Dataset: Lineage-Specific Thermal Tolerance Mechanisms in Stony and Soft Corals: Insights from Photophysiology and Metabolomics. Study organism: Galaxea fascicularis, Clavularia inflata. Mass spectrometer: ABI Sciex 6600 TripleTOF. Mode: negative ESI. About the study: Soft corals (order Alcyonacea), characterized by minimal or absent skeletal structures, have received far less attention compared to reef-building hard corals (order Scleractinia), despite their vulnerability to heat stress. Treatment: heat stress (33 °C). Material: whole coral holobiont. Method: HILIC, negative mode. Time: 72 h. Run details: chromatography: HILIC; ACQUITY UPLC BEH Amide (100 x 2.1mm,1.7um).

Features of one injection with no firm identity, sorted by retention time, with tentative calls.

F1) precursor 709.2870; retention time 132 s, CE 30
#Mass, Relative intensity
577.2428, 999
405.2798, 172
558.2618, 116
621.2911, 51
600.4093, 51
Ranked ion formulas (unconfirmed): C31H49O18- (90% of fragment height); C38H45O13- (90% of fragment height); C26H49N2O20- (90% of fragment height). Under C31H49O18-: fragments: 577.2428 C26H41O14-, 405.2798 C28H37O2-. Neutral losses: C5H8O4 to 577.2428.

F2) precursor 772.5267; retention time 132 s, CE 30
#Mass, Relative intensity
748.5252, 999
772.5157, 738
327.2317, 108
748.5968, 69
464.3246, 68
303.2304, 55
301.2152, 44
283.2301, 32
Ion formula C43H76NNaO7P-; adduct and structure open. This ion alone may not settle the call.

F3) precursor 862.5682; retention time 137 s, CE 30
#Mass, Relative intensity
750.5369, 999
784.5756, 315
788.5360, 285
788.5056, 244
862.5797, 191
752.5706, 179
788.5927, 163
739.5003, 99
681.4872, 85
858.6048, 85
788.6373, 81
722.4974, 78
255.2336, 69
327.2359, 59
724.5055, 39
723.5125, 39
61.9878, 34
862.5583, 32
Tentative composition C46H86ClNO9P-. This ion alone may not settle the call.
Peak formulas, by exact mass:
862.5797: C46H86ClNO9P- (precursor)
739.5003: C39H77ClO8P-
327.2359: C22H31O2-
255.2336: C16H31O2-
